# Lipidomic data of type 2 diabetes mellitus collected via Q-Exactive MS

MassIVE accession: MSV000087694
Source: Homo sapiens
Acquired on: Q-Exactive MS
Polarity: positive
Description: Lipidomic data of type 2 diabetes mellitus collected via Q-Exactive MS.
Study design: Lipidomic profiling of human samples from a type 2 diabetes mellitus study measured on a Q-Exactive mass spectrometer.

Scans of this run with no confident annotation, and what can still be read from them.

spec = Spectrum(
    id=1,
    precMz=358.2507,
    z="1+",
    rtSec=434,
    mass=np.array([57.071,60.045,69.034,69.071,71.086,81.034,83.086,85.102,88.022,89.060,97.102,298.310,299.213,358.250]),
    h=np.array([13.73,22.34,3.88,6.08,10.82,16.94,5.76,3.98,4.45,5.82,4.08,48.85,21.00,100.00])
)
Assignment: Small ions: 97.102 C7H13+, 89.060 C4H9O2+, 85.102 C6H13+, 83.086 C6H11+, 81.034 C5H5O+, 71.086 C5H11+, 69.071 C5H9+, 69.034 C4H5O+, 57.071 C4H9+.

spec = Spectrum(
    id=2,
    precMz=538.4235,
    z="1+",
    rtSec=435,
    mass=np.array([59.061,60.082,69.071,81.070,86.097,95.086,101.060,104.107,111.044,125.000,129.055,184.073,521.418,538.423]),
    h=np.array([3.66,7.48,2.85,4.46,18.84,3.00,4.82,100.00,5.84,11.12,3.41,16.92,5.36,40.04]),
    annotation=["","C3H10N+","","C6H9+","C5H12N+","","C5H9O2+","C5H14NO+","C6H7O2+","C2H6O4P+","","C5H15NO4P+","","C28H61NO6P+ (precursor)"]
)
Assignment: C28H61NO6P+; most likely C28H60NO6P as [M+H]+. No structure assigned. Confidence 0.86.

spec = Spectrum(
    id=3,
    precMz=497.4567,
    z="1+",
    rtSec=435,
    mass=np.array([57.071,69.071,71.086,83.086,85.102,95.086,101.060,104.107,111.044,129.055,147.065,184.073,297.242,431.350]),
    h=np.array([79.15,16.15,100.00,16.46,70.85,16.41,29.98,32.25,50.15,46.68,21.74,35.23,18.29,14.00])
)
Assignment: Small ions: 129.055 C6H9O3+, 111.044 C6H7O2+, 104.107 C5H14NO+, 101.060 C5H9O2+, 95.086 C7H11+, 85.102 C6H13+, 83.086 C6H11+, 71.086 C5H11+, 69.071 C5H9+. Commonly read as 104.107 (choline), though other structures fit.

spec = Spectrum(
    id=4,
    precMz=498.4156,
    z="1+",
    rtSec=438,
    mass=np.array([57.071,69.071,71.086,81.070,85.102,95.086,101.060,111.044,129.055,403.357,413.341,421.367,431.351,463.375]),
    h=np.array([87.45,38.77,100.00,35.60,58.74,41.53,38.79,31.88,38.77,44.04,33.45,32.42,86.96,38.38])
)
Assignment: Small ions: 129.055 C6H9O3+, 111.044 C6H7O2+, 101.060 C5H9O2+, 95.086 C7H11+, 85.102 C6H13+, 81.070 C6H9+, 71.086 C5H11+, 69.071 C5H9+.

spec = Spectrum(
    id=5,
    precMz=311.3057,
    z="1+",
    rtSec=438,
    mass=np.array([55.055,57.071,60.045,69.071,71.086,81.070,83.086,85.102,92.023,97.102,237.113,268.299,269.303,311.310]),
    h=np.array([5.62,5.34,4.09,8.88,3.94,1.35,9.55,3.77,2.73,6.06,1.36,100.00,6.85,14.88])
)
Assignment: The ion is C19H39N2O+.

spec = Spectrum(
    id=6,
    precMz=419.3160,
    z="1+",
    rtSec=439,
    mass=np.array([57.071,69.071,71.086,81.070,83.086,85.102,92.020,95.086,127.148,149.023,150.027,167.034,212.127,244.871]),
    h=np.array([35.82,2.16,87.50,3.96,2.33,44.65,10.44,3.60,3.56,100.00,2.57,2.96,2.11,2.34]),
    annotation=["C4H9+","","C5H11+","","","C6H13+","","","","C8H5O3+","","","",""]
)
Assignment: C26H43O4+; most likely C26H42O4 as [M+H]+. No structure assigned. Likely class: Benzene and substituted derivatives. Confidence 0.98.
Candidates for C26H42O4 [M+H]+, with the chance of each: Diisononyl phthalate, CC(C)CCCCCCOC(=O)c1ccccc1C(=O)OCCCCCCC(C)C (0.30); Bis(3,5,5-trimethylhexyl) phthalate, CC(CCOC(=O)c1ccccc1C(=O)OCCC(C)CC(C)(C)C)CC(C)(C)C (0.05); bis(2,4-dimethylheptyl) benzene-1,2-dicarboxylate, CCCC(C)CC(C)COC(=O)c1ccccc1C(=O)OCC(C)CC(C)CCC (0.03); not listed (0.62)

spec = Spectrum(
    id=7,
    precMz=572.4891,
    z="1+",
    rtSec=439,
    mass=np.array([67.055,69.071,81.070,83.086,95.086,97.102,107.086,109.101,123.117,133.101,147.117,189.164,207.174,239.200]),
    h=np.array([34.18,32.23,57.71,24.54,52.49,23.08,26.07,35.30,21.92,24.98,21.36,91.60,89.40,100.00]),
    annotation=["C5H7+","C5H9+","C6H9+","C6H11+","C7H11+","C7H13+","C8H11+","C8H13+","C9H15+","C10H13+","C11H15+","C14H21+","C14H23O+",""]
)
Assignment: Ion formula probably C33H66NO6+. The call may need more than this one scan. Confidence 0.61.

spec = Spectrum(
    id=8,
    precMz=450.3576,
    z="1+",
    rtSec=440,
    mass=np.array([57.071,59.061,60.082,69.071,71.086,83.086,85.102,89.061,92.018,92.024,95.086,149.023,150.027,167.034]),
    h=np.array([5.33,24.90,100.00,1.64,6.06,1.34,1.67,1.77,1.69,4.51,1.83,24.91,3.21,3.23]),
    annotation=["C4H9+","","","","C5H11+","","","","","","","C8H5O3+","",""]
)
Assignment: Ion formula probably C27H48NO4+. This ion alone may not settle the call. Confidence 0.77.

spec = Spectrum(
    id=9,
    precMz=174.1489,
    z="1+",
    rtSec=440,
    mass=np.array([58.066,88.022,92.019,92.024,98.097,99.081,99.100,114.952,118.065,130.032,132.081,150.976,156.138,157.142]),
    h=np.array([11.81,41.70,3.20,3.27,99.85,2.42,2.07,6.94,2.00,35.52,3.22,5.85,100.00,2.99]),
    annotation=["C3H8N+ (C6H12O2 lost)","","","","C6H12N+ (C3H8O2 lost)","","","","","","","","C9H18NO+ (H2O lost)",""]
)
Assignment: The ion is C9H20NO2+. Confidence 1.00.
Candidates for C9H21NO3 [M+H-H2O]+, with the chance of each: Triisopropanolamine, CC(O)CN(CC(C)O)CC(C)O (0.30); not listed (0.70)

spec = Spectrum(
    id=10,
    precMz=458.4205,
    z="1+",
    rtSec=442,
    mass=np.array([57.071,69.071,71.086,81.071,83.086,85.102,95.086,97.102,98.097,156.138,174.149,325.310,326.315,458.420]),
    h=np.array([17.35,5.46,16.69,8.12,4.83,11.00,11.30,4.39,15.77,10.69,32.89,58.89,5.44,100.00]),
    annotation=["C4H9+","C5H9+","C5H11+","C6H9+","C6H11+","C6H13+","C7H11+","C7H13+","C6H12N+","C9H18NO+","C9H20NO2+","","","C27H56NO4+ (precursor)"]
)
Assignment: The ion is C27H56NO4+. Likely class: Fatty Acyls. Confidence 0.98.

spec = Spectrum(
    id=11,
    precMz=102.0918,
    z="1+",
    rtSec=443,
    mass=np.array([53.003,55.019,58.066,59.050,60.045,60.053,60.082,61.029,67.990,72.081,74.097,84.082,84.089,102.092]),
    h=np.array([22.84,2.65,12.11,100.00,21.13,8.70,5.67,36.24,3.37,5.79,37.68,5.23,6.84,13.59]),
    annotation=["","","C3H8N+ (C2H4O lost)","C3H7O+ (C2H5N lost)","C2H6NO+ (C3H6 lost)","","C3H10N+ (C2H2O lost)","","","C4H10N+ (CH2O lost)","C4H12N+ (CO lost)","C5H10N+ (H2O lost)","","C5H12NO+ (precursor)"]
)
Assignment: Ion formula probably C5H12NO+. Confidence 0.90.

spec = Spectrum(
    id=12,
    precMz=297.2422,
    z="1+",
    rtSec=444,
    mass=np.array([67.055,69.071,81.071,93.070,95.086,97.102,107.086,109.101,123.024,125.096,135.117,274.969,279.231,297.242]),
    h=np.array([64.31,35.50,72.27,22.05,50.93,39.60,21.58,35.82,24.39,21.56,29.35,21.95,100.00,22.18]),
    annotation=["C5H7+","C5H9+","C6H9+","C7H9+","C7H11+","C7H13+","C8H11+ (C10H22O3 lost)","C8H13+ (C10H20O3 lost)","","C8H13O+ (C10H20O2 lost)","C10H15+ (C8H18O3 lost)","","","C18H33O3+ (precursor)"]
)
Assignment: The ion is C18H33O3+. Confidence 1.00.

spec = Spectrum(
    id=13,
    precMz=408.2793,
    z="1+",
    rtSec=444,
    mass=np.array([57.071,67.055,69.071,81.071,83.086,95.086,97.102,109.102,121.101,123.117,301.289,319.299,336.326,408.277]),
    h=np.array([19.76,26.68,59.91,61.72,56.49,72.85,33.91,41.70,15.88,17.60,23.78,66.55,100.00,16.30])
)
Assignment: Small ions: 123.117 C9H15+, 121.101 C9H13+, 109.102 C8H13+, 97.102 C7H13+, 95.086 C7H11+, 83.086 C6H11+, 81.071 C6H9+, 69.071 C5H9+.

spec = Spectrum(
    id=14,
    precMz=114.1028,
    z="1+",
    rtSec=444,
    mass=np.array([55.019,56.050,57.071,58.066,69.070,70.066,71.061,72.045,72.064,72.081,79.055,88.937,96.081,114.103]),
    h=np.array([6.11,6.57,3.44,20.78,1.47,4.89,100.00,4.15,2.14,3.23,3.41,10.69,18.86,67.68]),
    annotation=["","C3H6N+ (C2H6N2 lost)","","C3H8N+ (C2H4N2 lost)","","C4H8N+ (CH4N2 lost)","C3H7N2+ (C2H5N lost)","","","","","","","C5H12N3+ (precursor)"]
)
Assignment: C5H12N3+; most likely C5H11N3 as [M+H]+. No structure assigned. Confidence 0.73.

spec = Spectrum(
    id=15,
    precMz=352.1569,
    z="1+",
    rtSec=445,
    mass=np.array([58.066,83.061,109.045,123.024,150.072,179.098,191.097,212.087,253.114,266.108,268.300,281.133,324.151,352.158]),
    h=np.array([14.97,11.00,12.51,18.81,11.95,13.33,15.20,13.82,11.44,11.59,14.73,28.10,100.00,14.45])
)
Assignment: Small ions: 83.061 C4H7N2+.

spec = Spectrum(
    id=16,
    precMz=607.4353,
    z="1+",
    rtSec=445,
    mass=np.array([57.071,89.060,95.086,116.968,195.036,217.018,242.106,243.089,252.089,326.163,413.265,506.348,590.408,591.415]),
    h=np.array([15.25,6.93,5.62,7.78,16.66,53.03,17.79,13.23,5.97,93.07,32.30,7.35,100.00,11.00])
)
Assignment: Small ions: 95.086 C7H11+, 89.060 C4H9O2+.

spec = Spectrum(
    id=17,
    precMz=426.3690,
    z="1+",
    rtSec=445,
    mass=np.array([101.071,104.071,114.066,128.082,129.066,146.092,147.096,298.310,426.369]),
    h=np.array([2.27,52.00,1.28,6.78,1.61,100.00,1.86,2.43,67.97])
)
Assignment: Small ions: 128.082 C5H10N3O+, 104.071 C4H10NO2+.

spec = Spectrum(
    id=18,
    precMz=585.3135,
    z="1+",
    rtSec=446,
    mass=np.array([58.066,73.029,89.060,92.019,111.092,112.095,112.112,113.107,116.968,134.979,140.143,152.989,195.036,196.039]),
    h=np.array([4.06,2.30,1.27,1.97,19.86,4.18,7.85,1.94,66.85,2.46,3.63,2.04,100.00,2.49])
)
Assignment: Small ions: 112.112 C7H14N+, 111.092 C6H11N2+.

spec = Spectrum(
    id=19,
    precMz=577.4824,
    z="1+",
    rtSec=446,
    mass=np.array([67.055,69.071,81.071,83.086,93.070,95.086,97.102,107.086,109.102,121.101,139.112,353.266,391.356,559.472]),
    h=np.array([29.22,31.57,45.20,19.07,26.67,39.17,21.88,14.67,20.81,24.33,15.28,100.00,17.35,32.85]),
    annotation=["C5H7+","C5H9+","C6H9+","C6H11+","C7H9+","C7H11+","C7H13+","C8H11+","C8H13+","C9H13+","C9H15O+","","","C36H63O4+ (H2O lost)"]
)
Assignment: The ion is C36H65O5+. Confidence 0.94.

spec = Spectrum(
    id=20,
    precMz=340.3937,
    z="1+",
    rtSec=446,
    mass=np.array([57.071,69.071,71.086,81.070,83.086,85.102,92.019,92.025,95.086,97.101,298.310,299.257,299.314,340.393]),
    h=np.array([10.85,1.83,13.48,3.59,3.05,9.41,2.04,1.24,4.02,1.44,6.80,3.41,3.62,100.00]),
    annotation=["C4H9+","C5H9+","C5H11+","","C6H11+","C6H13+","","","","C7H13+","","","","C23H50N+ (precursor)"]
)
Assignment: Ion formula probably C23H50N+. Confidence 0.66.

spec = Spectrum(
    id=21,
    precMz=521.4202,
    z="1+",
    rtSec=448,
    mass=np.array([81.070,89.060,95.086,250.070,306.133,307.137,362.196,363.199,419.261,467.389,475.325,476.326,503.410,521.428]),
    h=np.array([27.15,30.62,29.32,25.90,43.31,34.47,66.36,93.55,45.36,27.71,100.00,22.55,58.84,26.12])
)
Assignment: Neutral losses: 3 H2O to 467.389. Small ions: 95.086 C7H11+, 89.060 C4H9O2+, 81.070 C6H9+. Commonly read as 89.060 (polyethylene glycol unit), though other structures fit.

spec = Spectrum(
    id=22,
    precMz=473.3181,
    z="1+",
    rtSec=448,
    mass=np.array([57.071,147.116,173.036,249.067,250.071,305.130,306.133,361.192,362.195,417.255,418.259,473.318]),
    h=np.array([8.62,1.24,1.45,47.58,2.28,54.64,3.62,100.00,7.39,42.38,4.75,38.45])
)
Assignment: C29H46O3P+; most likely C29H45O3P as [M+H]+. No structure assigned.

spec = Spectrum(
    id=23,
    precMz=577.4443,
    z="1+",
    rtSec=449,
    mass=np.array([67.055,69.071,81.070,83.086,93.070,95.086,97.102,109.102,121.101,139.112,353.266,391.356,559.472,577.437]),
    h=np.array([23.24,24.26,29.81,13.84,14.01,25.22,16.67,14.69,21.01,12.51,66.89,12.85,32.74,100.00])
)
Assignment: Small ions: 121.101 C9H13+, 109.102 C8H13+, 97.102 C7H13+, 95.086 C7H11+, 93.070 C7H9+, 83.086 C6H11+, 81.070 C6H9+, 67.055 C5H7+.

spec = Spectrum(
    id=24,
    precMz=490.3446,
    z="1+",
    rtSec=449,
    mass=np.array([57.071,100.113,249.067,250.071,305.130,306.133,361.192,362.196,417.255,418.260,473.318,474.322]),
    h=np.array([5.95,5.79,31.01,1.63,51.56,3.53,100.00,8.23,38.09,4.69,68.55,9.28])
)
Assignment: Ion formula probably C29H49NO3P+. A better scan would help confirm this.

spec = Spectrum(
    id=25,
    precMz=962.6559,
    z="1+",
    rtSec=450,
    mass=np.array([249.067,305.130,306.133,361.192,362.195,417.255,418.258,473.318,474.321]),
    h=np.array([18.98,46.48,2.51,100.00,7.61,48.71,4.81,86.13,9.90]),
    annotation=["","","","C14H35O6P2+","","C18H43O6P2+","","C22H51O6P2+",""]
)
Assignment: Ion formula probably C58H94NO6P2+. This ion alone may not settle the call. Confidence 0.73.

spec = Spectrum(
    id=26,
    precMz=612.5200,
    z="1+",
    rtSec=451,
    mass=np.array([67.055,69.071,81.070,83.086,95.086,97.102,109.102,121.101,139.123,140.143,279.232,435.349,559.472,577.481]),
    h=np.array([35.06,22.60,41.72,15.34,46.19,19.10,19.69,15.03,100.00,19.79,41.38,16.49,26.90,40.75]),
    annotation=["C5H7+","C5H9+","C6H9+","C6H11+","C7H11+","C7H13+","C8H13+","C9H13+","","","C18H31O2+","","",""]
)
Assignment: Ion formula probably C36H70NO6+. Confidence 0.79.

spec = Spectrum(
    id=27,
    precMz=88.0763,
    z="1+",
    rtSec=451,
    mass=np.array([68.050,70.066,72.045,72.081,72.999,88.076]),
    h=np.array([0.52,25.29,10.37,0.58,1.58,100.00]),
    annotation=["","C4H8N+ (H2O lost)","C3H6NO+ (CH4 lost)","","","C4H10NO+ (precursor)"]
)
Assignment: C4H10NO+; most likely C4H9NO as [M+H]+. No structure assigned. Confidence 0.83.

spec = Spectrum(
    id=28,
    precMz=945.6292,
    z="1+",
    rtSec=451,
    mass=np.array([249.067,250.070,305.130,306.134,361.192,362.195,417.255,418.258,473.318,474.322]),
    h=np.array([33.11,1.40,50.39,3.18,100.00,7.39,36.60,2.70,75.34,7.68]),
    annotation=["","","","","C14H35O6P2+","","C18H43O6P2+","","C22H51O6P2+",""]
)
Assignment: Ion formula probably C58H91O6P2+. Likely class: Benzene and substituted derivatives. This ion alone may not settle the call. Confidence 0.69.

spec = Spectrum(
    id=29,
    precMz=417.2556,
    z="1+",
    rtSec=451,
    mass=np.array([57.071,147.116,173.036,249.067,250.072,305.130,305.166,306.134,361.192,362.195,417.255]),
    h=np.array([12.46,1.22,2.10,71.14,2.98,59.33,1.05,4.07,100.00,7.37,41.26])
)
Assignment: C25H38O3P+; most likely C25H37O3P as [M+H]+. No structure assigned.
